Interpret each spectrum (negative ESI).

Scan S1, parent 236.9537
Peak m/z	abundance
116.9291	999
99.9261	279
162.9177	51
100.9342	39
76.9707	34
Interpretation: Reads as metal adduct ion. Estimated probability 0.53. RT = 1028 s Energy setting: 77.

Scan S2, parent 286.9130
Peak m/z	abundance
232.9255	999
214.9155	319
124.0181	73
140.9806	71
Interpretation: Reads as inorganic or metal-containing ion. Estimated probability 0.65. RT = 1027 s Energy setting: 77.

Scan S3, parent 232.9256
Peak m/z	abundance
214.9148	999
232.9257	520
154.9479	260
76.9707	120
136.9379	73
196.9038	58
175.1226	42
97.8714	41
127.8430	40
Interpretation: Reads as inorganic or metal-containing ion. Estimated probability 0.80. RT = 1025 s Energy setting: 77.

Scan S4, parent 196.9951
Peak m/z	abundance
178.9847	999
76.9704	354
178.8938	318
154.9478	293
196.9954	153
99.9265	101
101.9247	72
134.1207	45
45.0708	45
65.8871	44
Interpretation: Reads as inorganic or metal-containing ion. Estimated probability 0.80. RT = 1025 s Energy setting: 77.

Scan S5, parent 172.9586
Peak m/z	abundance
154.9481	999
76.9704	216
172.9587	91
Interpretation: Reads as inorganic or metal-containing ion. Estimated probability 0.80. RT = 1027 s Energy setting: 77.

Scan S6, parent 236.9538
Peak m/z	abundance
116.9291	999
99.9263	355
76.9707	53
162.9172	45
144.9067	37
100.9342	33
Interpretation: Reads as inorganic or metal-containing ion. This scan alone may not settle the call. Estimated probability 0.77. RT = 1024 s Energy setting: 77.

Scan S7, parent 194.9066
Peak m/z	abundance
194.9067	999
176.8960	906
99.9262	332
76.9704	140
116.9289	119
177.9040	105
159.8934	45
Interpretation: Reads as inorganic or metal-containing ion. Estimated probability 0.80. RT = 1025 s Energy setting: 77.

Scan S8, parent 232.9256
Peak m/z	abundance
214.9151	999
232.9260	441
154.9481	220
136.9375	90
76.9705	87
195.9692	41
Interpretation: Reads as inorganic or metal-containing ion. Estimated probability 0.80. RT = 1028 s Energy setting: 77.

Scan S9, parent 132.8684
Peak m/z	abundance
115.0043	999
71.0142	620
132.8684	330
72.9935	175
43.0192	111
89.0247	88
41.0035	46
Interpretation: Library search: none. No confident formula. The spectrum may be mixed. RT = 1026 s Energy setting: 77.

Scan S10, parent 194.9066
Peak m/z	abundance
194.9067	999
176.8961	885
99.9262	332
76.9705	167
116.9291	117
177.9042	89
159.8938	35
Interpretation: Reads as inorganic or metal-containing ion. Estimated probability 0.80. RT = 1028 s Energy setting: 77.

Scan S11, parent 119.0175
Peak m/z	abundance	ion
119.0176	999	C4H7O2S- precursor
76.9704	740	CHO2S- (C3H6 lost)
60.9756	155	CHOS- (C3H6O lost)
59.9677	112
101.0065	62	C4H5OS- (H2O lost)
50.0039	50
Interpretation: Tentative composition C4H7O2S-. Class: Sulfonyls. Estimated probability 0.51. RT = 1025 s Energy setting: 77.

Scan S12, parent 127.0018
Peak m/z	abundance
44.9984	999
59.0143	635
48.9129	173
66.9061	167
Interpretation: Probably not a sample metabolite as such: salt cluster ion, C3H4O4Na-. Estimated probability 0.97. RT = 1027 s Energy setting: 77.

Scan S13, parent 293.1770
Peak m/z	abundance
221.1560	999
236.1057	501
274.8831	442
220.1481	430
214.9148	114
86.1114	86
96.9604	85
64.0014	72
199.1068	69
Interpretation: Composition C17H25O4-; not identified further. This scan alone may not settle the call. RT = 1024 s Energy setting: 77.

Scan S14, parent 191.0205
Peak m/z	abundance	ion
111.0093	999	C5H3O3- (CH4O4 lost)
87.0092	423	C3H3O3- (C3H4O4 lost)
85.0300	244	C4H5O2- (C2H2O5 lost)
99.8570	164
Interpretation: [M-H]- of C6H8O7; probably Citric acid, O=C(O)CC(O)(CC(=O)O)C(=O)O or a near isomer. Class: Carboxylic acids and derivatives. Estimated probability 0.72. RT = 1028 s Energy setting: 77.
Possible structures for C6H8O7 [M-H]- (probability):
Citric acid, O=C(O)CC(O)(CC(=O)O)C(=O)O 0.45
other 0.55

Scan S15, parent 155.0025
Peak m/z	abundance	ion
76.9705	999	CHO2S- (C2H6O3 lost)
52.0636	312
66.8980	265
Interpretation: Tentative composition C3H7O5S-. This scan alone may not settle the call. Estimated probability 0.89. RT = 1024 s Energy setting: 77.
Possible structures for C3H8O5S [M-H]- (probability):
methyl 2,2-dihydroxyethanesulfonate, COS(=O)(=O)CC(O)O 0.11
2-hydroxypropan-2-yl hydrogen sulfate, CC(C)(O)OS(=O)(=O)O 0.03
2,3-dihydroxypropyl hydrogen sulfite, O=S(O)OCC(O)CO 0.03
other 0.83

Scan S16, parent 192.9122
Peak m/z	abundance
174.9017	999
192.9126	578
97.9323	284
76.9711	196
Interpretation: Reads as inorganic or metal-containing ion. This scan alone may not settle the call. Estimated probability 0.76. RT = 1025 s Energy setting: 77.

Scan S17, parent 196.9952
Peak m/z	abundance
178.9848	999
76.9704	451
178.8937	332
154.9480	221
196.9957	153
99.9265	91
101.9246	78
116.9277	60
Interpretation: Reads as inorganic or metal-containing ion. Estimated probability 0.80. RT = 1029 s Energy setting: 77.

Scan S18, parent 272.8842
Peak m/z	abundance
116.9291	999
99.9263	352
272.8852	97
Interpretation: Reads as inorganic or metal-containing ion. This scan alone may not settle the call. Estimated probability 0.77. RT = 1027 s Energy setting: 77.

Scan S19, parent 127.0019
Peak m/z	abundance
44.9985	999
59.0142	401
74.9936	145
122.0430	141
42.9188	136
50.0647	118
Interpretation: Probably not a sample metabolite as such: salt cluster ion, C3H4O4Na-. Estimated probability 0.96. RT = 1024 s Energy setting: 77.

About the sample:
Species: Escherichia coli
Mass spectrometer: Thermo Orbitrap Exploris 240
Preparation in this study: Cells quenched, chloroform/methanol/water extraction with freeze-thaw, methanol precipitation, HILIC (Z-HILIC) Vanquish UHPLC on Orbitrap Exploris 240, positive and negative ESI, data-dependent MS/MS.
Sample metadata: material: bacterial cell pellet; time: 0 h; strain: clinical isolate; dose: 4x MIC
Project: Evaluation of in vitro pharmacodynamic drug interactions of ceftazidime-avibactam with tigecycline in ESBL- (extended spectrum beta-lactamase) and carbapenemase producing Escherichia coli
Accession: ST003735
